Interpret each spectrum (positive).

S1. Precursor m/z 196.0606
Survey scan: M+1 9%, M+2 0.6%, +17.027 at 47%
70.0653, 9 / 81.0338, 1 (C5H5O+) / 99.0077, 1 (C4H3O3+ (loss of C5H7NO)) /
110.0239, 8 (C5H4NO2+ (loss of C4H6O2)) / 114.0548, 1 (C5H8NO2+ (loss of C4H2O2)) / 122.0601, 1 (C7H8NO+ (loss of C2H2O3)) /
124.0401, 1 (C6H6NO2+ (loss of C3H4O2)) / 125.0711, 1 / 126.0746, 2 /
136.0394, 2 (C7H6NO2+ (loss of C2H4O2)) / 140.0714, 2 (C7H10NO2+ (loss of C2O2)) / 150.0551, 8 (C8H8NO2+ (loss of CH2O2)) /
168.0652, 1 (C8H10NO3+ (loss of CO)) / 196.0603, 100 (C9H10NO4+ precursor)
Annotation: Ion formula C9H10NO4+; adduct and structure open. May be an in-source fragment. Observed at 0.9 min. Energy setting: 32.

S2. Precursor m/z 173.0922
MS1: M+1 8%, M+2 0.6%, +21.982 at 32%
70.0653, 15 (C4H8N+) / 116.0707, 100 (C5H10NO2+ (loss of C2H3NO)) / 127.0872, 7 (C6H11N2O+ (loss of CH2O2)) /
173.0924, 29 (C7H13N2O3+ precursor)
Annotation: Tentatively Glycyl-L-proline, NCC(=O)N1CCCC1C(=O)O or a related isomer (C7H12N2O3, [M+H]+). Class: Carboxylic acids and derivatives. Observed at 0.9 min. Energy setting: 32.
Ranked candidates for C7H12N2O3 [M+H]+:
  Glycyl-L-proline, NCC(=O)N1CCCC1C(=O)O (0.45)
  not listed (0.55)

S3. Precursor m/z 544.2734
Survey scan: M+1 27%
84.0813, 7 (C5H10N+) / 110.0710, 3 / 116.0710, 7 (C5H10NO2+) /
129.1023, 48 (C6H13N2O+) / 171.0774, 7 (C7H11N2O3+) / 195.0763, 11 (C9H11N2O3+) /
196.0604, 16 (C9H10NO4+) / 212.1041, 7 (C9H14N3O3+) / 213.0874, 11 (C9H13N2O4+) /
222.1246, 7 (C11H16N3O2+) / 223.1053, 3 / 230.1142, 24 /
240.1351, 22 (C11H18N3O3+) / 315.1661, 100
Annotation: Best ion formula, uncertain: C22H38N7O9+. Observed at 1.0 min. Energy setting: 32.

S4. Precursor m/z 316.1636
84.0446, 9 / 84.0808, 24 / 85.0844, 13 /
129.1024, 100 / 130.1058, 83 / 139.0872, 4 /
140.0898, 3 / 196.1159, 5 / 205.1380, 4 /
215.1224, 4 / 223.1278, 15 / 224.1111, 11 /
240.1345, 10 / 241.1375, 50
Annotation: By mass alone: 129.1024 C6H13N2O+, 84.0808 C5H10N+, 84.0446 C4H6NO+. Formula: undetermined. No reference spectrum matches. The spectrum may be mixed. Observed at 1.0 min. Energy setting: 32.

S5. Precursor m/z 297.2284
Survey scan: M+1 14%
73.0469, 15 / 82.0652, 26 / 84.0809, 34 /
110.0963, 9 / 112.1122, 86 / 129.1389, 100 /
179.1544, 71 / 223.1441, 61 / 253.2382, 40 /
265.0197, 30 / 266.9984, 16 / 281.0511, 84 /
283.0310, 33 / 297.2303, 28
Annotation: Likely metal adduct ion. Observed at 0.9 min. Energy setting: 32.

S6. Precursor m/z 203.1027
58.0657, 2 / 60.0446, 18 (C2H6NO+) / 60.0811, 3 /
70.0653, 9 (C4H8N+) / 72.0811, 3 / 84.0812, 6 (C5H10N+) /
85.0285, 19 (C4H5O2+) / 112.1123, 63 (C7H14N+ (loss of CHNO4)) / 116.0708, 100 (C5H10NO2+ (loss of C3H5NO2)) /
129.1389, 92 / 145.0506, 3 / 157.0981, 4 /
185.0925, 8 (C8H13N2O3+ (loss of H2O)) / 203.1035, 28 (C8H15N2O4+ precursor)
Annotation: Tentatively Ser-Pro, NC(CO)C(=O)N1CCCC1C(=O)O or a related isomer (C8H14N2O4, [M+H]+). Class: Carboxylic acids and derivatives. The spectrum may be mixed. Observed at 1.0 min. Energy setting: 32.
Ranked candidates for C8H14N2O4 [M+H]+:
  Ser-Pro, NC(CO)C(=O)N1CCCC1C(=O)O (0.52)
  not listed (0.48)

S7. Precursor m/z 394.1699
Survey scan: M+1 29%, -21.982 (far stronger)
84.0443, 1 (C4H6NO+) / 84.0812, 1 (C5H10N+) / 110.0709, 2 (C5H8N3+) /
124.0827, 1 / 195.2318, 1 / 217.0671, 1 /
262.1163, 3 (C11H17N3NaO3+) / 274.0793, 4 / 337.1472, 6 /
394.1698, 100 (C15H25N5NaO6+ precursor)
Annotation: Likely formula C15H25N5O6 ([M+Na]+, ion C15H25N5NaO6+). A better scan would help confirm this. Observed at 1.0 min. Energy setting: 32.
Ranked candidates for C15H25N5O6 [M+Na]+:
  NCCCCC(NC(=O)C1CCC(=O)N1)C(=O)NCC(=O)NCC(=O)O (in silico) (0.13)
  not listed (0.87)

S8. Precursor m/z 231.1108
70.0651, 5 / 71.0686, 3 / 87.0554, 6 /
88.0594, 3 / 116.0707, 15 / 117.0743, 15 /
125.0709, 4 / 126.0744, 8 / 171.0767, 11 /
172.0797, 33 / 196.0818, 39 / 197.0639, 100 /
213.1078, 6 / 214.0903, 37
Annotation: By mass alone: 171.0767 C7H11N2O3+, 116.0707 C5H10NO2+, 87.0554 C3H7N2O+. Formula: undetermined. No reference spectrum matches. The spectrum may be mixed. Observed at 1.0 min. Energy setting: 32.

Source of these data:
Organism or sample type: Homo sapiens
Mass spectrometer: Thermo Q Exactive HF-X Orbitrap
Material: seminal plasma
Clinical group: low semen quality
Birth outcome: Not-live birth
Run details: seminal quality: LSQ; chromatography: Reversed phase; Acquity UPLC HSS T3 C18 (100 x 2.1mm, 1.8um)
Data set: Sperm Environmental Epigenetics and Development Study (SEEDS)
